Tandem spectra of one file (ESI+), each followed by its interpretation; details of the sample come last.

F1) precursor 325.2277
86.096:100[C5H12N+] 91.054:59[C7H7+ benzyl/tropylium] 325.228:52[C21H29N2O+ (precursor)] 233.165:42[C14H21N2O+ (loss of C7H8)] 173.060:13 84.081:13[C5H10N+] 62.060:12[C2H8NO+] 95.086:5[C7H11+] 81.070:4[C6H9+] 99.044:4
-> Likely Denatonium, CC[N+](CC)(CC(=O)Nc1c(C)cccc1C)Cc1ccccc1 (C21H29N2O, [M]+). RT 256 s.
Structure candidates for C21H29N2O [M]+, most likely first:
Denatonium, CC[N+](CC)(CC(=O)Nc1c(C)cccc1C)Cc1ccccc1, p=86%
other, p=14%

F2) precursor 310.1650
203.107:100[C13H15O2+] 265.107:46[C14H17O5+ (loss of C2H7N)] 139.039:29[C7H7O3+] 230.983:20 212.972:16 226.951:14 247.097:14[C14H15O4+ (loss of C2H9NO)] 204.110:8 251.128:6[C14H19O4+ (loss of C2H5NO)] 177.091:5[C11H13O2+]
-> C16H24NO5+; most likely C16H20O5 as [M+NH4]+. No structure assigned. RT 256 s.

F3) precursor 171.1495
171.149:100[C9H19N2O+ (precursor)] 89.071:64[C3H9N2O+ (loss of C6H10)] 72.044:33[C3H6NO+ (loss of C6H13N)] 148.977:18 143.086:14 83.086:14[C6H11+ (loss of C3H8N2O)] 130.050:11 125.096:10[C8H13O+ (loss of CH6N2)] 109.101:10[C8H13+ (loss of CH6N2O)] 153.091:10
-> C9H19N2O+; most likely C9H18N2O as [M+H]+. No structure assigned. RT 256 s.

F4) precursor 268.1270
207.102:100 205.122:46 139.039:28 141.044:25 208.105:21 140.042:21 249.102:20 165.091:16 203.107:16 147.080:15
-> Formula: undetermined. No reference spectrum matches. RT 257 s.

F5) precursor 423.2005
423.199:100[C20H32NaO8+ (precursor)] 93.070:9[C7H9+] 210.112:8 165.089:7[C8H14NaO2+] 195.099:6[C9H16NaO3+] 151.073:6[C7H12NaO2+] 154.050:6 142.086:5 405.234:5 114.092:5
-> C20H32NaO8+; most likely C20H32O8 as [M+Na]+. No structure assigned. This scan alone may not settle the call. RT 258 s.

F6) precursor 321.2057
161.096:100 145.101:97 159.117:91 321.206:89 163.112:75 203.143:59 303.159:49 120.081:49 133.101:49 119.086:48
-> Low-mass fragments fit 163.112 C11H15O+, 159.117 C12H15+, 145.101 C11H13+, 133.101 C10H13+, 120.081 C8H10N+, 119.086 C9H11+. Formula: undetermined. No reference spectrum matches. RT 260 s.

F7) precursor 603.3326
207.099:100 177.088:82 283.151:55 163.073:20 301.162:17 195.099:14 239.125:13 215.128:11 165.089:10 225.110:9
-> Formula: undetermined. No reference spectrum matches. RT 261 s.

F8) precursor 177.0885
177.088:100[C7H9N6+ (precursor)] 69.045:18[C3H5N2+] 96.056:13[C4H6N3+ (loss of C3H3N3)] 123.067:4[C5H7N4+ (loss of C2H2N2)] 148.062:3[C6H6N5+ (loss of CH3N)] 82.040:2[C3H4N3+ (loss of C4H5N3)] 150.077:2[C6H8N5+ (loss of HCN)] 55.029:2[C2H3N2+] 136.062:2[C5H6N5+ (loss of C2H3N)] 149.096:1
-> C7H9N6+; most likely C7H8N6 as [M+H]+. No structure assigned. RT 261 s.

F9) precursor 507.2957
363.217:100[C21H31O5+] 275.128:56[C16H19O4+] 127.075:53[C7H11O2+] 189.091:47[C12H13O2+] 345.206:46[C21H29O4+] 71.049:46[C4H7O+] 217.123:44[C14H17O2+] 293.139:39[C16H21O5+] 229.122:32[C15H17O2+] 81.070:25[C6H9+]
-> Tentative composition C28H43O8+. RT 263 s.

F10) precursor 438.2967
86.096:100[C5H12N+] 212.128:62[C11H18NO3+] 184.133:45[C10H18NO2+] 70.065:26[C4H8N+] 438.297:16[C23H40N3O5+ (precursor)] 100.112:5[C6H14N+] 213.131:5 325.213:5[C17H29N2O4+] 87.100:3 185.137:3
-> C23H40N3O5+; most likely C23H39N3O5 as [M+H]+. No structure assigned. Likely class: Peptidomimetics. RT 264 s.

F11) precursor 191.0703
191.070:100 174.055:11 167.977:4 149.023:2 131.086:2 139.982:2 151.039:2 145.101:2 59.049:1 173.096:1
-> Composition C11H11O3+; not identified further. Possibly formed in the source. RT 265 s.

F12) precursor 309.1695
121.028:100[C7H5O2+] 230.983:90 212.972:83 226.951:65 99.081:51[C6H11O+] 109.065:39[C7H9O+] 69.034:34[C4H5O+] 133.101:30[C10H13+] 203.143:29[C14H19O+] 159.117:27[C12H15+]
-> Tentative composition C17H25O5+. RT 265 s.
Structure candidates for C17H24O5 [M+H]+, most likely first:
7alpha-Acetoxydeacetylbotryenedial, CC(=O)OC1C(C)(C=O)C2=C(C=O)C(C)CC(O)C2C1(C)C, p=8%
CC(=O)OC1CCC2(C)CCC3C(C)C(=O)OC3C23OC13C, p=6%
other, p=86%

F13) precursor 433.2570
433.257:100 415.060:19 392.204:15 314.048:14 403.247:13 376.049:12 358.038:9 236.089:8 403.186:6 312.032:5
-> Losses from the precursor: CH2O to 403.247. Formula: undetermined. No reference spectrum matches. RT 267 s.

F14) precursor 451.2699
451.270:100[C25H39O7+ (precursor)] 415.248:52[C25H35O5+ (loss of 2 H2O)] 93.070:48[C7H9+] 81.070:47[C6H9+] 95.086:44[C7H11+] 107.086:43[C8H11+] 121.101:39[C9H13+] 133.101:36[C10H13+] 119.086:32[C9H11+] 135.117:30[C10H15+]
-> C25H39O7+; most likely C25H38O7 as [M+H]+. No structure assigned. RT 268 s.

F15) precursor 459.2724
459.272:100[C25H40NaO6+ (precursor)] 206.128:12 191.068:11[C9H12NaO3+] 441.262:8[C25H38NaO5+ (loss of H2O)] 111.042:3[C4H8NaO2+] 423.252:3 205.120:2[C11H18NaO2+] 192.075:2 343.188:2[C19H28NaO4+] 276.133:2[C14H21NaO4+•]
-> C25H40NaO6+; most likely C25H40O6 as [M+Na]+. No structure assigned. RT 269 s.

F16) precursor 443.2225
443.223:100[C16H32N6NaO7+ (precursor)] 381.186:19[C14H26N6NaO5+ (loss of C2H6O2)] 413.212:13[C15H30N6NaO6+ (loss of CH2O)] 177.088:11 207.099:8 383.201:7[C14H28N6NaO5+ (loss of C2H4O2)] 407.257:6 425.267:3 351.175:2[C13H24N6NaO4+ (loss of C3H8O3)] 382.189:2
-> [M+Na]+ of C16H32N6O7; a weak lead is COCOCN(COC)c1nc(N(COC)COC)nc(N(COC)COC)n1 or something close to it. RT 271 s.
Structure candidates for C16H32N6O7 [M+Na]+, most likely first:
COCOCN(COC)c1nc(N(COC)COC)nc(N(COC)COC)n1, p=20%
COCN(COC)c1nc(N(COC)COC)nc(N(COC)COCCO)n1 (in silico), p=4%
other, p=76%

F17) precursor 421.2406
177.088:100[C7H9N6+] 207.099:92[C8H11N6O+] 283.151:54 253.141:6 329.193:6[C13H25N6O4+ (loss of C3H8O3)] 178.092:5 208.102:5 284.154:4 301.162:4[C11H21N6O4+] 359.203:3
-> Likely COCOCN(COC)c1nc(N(COC)COC)nc(N(COC)COC)n1 (C16H32N6O7, [M+H]+). Likely class: Organonitrogen compounds. RT 271 s.
Structure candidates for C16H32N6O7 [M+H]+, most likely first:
COCOCN(COC)c1nc(N(COC)COC)nc(N(COC)COC)n1, p=76%
other, p=24%

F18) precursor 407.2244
207.099:100[C8H11N6O+] 177.088:89[C7H9N6+] 283.151:39 163.073:32[C6H7N6+] 269.136:19 239.125:14 253.141:13 301.162:9[C11H21N6O4+] 208.102:6 315.177:4[C12H23N6O4+ (loss of C3H8O3)]
-> C15H31N6O7+; most likely C15H30N6O7 as [M+H]+. No structure assigned. RT 271 s.
Structure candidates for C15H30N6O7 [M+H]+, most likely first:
COCOCN(COC)c1nc(N(CO)COC)nc(N(COC)COC)n1, p=49%
other, p=51%

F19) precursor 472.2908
216.123:100[C10H18NO4+] 258.170:76[C13H24NO4+] 472.293:68[C24H42NO8+ (precursor)] 123.117:42[C9H15+] 159.065:23[C7H11O4+] 101.023:16[C4H5O3+] 81.070:15[C6H9+] 102.091:12[C5H12NO+] 201.112:11[C10H17O4+] 84.081:10[C5H10N+]
-> Tentative composition C24H42NO8+. This scan alone may not settle the call. RT 272 s.

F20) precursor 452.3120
100.112:100[C6H14N+] 212.128:52[C11H18NO3+] 184.133:40[C10H18NO2+] 70.065:23[C4H8N+] 452.313:13[C24H42N3O5+ (precursor)] 213.132:4 101.115:4 325.212:3 185.137:3 297.217:2
-> C24H42N3O5+; most likely C24H41N3O5 as [M+H]+. No structure assigned. RT 272 s.

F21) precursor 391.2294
149.023:100[C8H5O3+] 177.088:82[C7H9N6+] 207.099:63[C8H11N6O+] 283.151:24 71.086:16[C5H11+] 167.034:12[C8H7O4+] 57.070:11[C4H9+] 178.092:9 135.081:7[C9H11O+] 208.103:7
-> Likely Hexa(methoxymethyl)melamine, COCN(COC)c1nc(N(COC)COC)nc(N(COC)COC)n1 (C15H30N6O6, [M+H]+). RT 273 s.
Structure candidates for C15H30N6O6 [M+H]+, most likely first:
Hexa(methoxymethyl)melamine, COCN(COC)c1nc(N(COC)COC)nc(N(COC)COC)n1, p=76%
other, p=24%

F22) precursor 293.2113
257.081:100 293.211:51[C18H29O3+ (precursor)] 123.044:49[C7H7O2+] 161.133:46[C12H17+] 125.096:43[C8H13O+] 81.070:37[C6H9+] 229.159:36[C16H21O+ (loss of C2H8O2)] 169.050:34 107.086:32[C8H11+] 275.092:30
-> Composition C18H29O3+; not identified further. RT 273 s.

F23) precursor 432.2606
415.234:100[C22H31N4O4+ (loss of NH3)] 58.065:91[C3H8N+] 312.171:88[C18H22N3O2+] 302.150:36[C16H20N3O3+] 199.144:35[C10H19N2O2+] 256.181:27[C16H22N3+] 238.155:26[C12H20N3O2+] 171.149:24[C9H19N2O+] 217.097:24[C12H13N2O2+] 330.181:18[C18H24N3O3+]
-> [M+NH4]+ of C22H30N4O4; a weak lead is Tentoxin, CC(C)CC1NC(=O)C(C)N(C)C(=O)CNC(=O)C(=Cc2ccccc2)N(C)C1=O or something close to it. Likely class: Carboxylic acids and derivatives. RT 274 s.
Structure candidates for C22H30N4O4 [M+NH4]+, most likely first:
Tentoxin, CC(C)CC1NC(=O)C(C)N(C)C(=O)CNC(=O)C(=Cc2ccccc2)N(C)C1=O, p=66%
other, p=34%

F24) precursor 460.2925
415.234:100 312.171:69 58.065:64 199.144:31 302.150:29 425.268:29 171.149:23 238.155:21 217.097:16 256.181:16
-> Losses from the precursor: C2H7N to 415.234. Low-mass fragments fit 171.149 C9H19N2O+, 58.065 C3H8N+. Formula: undetermined. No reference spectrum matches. RT 274 s.

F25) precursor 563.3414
460.278:100[C23H39N3NaO5+] 365.205:99 563.341:63[C27H48N4NaO7+ (precursor)] 478.289:32[C23H41N3NaO6+ (loss of C4H7NO)] 252.121:19[C11H19NNaO4+] 416.288:15[C22H39N3NaO3+] 461.282:14 362.205:13[C17H29N3NaO4+] 366.208:10 251.137:10[C11H20N2NaO3+]
-> C27H48N4NaO7+; most likely C27H48N4O7 as [M+Na]+. No structure assigned. RT 275 s.

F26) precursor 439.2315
439.232:100[C22H32N4NaO4+ (precursor)] 86.096:12[C5H12N+] 212.128:8[C11H18NO3+] 184.133:6[C10H18NO2+] 403.210:4 70.065:4[C4H8N+] 306.142:3[C13H21N3NaO4+] 411.237:2[C21H32N4NaO3+ (loss of CO)] 100.112:2[C6H14N+] 213.132:1
-> Tentative composition C22H32N4NaO4+. RT 276 s.

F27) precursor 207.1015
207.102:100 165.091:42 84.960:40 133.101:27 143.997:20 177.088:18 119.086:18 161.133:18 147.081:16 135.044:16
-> Losses from the precursor: C2H2O to 165.091, C2H4O2 to 147.081, C2H2O3 to 133.101. Low-mass fragments fit 133.101 C10H13+, 119.086 C9H11+. Formula: undetermined. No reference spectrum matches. RT 277 s.

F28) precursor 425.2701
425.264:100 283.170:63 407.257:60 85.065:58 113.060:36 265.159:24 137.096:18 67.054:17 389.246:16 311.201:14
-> Candidate ion formulas, none certain: C27H37O4+ (92% of fragment height). Assuming C27H37O4+: main product ions: 407.257 C27H35O3+, 389.246 C27H33O2+, 311.201 C21H27O2+, 283.170 C19H23O2+, 265.159 C19H21O+, 137.096 C9H13O+, 113.060 C6H9O2+, 85.065 C5H9O+, 67.054 C5H7+. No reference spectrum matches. RT 278 s.

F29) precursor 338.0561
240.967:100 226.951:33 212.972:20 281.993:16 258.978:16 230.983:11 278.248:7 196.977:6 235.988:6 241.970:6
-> Reads as inorganic or metal-containing ion. RT 278 s.

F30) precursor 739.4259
85.028:100[C4H5O2+] 253.195:71[C19H25+] 71.049:45[C4H7O+] 129.055:45[C6H9O3+] 271.206:25[C19H27O+] 721.415:17[C39H61O12+ (loss of H2O)] 157.101:17[C12H13+] 147.065:15[C6H11O4+] 439.231:12 147.117:11[C11H15+]
-> [M+H]+ of C39H62O13; a weak lead is CC1OC(OC2C(OC3CCC4(C)C(=CCC5C4CCC4(C)C5CC5OC6(CCC(CO)CO6)C(C)C54)C3)OC(CO)C(O)C2O)C(O)C(O)C1O or something close to it. RT 279 s.

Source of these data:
Organism: Alternaria
Mass spectrometer: Q Exactive
Preparation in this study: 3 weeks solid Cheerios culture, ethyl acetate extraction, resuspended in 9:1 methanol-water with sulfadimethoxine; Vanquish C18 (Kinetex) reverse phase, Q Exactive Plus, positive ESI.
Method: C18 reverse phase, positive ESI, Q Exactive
Extract: ethyl acetate
Time: 3 weeks
Material: fungal culture extract
Dataset: Chemical and Genetic Fungal Diversity
MassIVE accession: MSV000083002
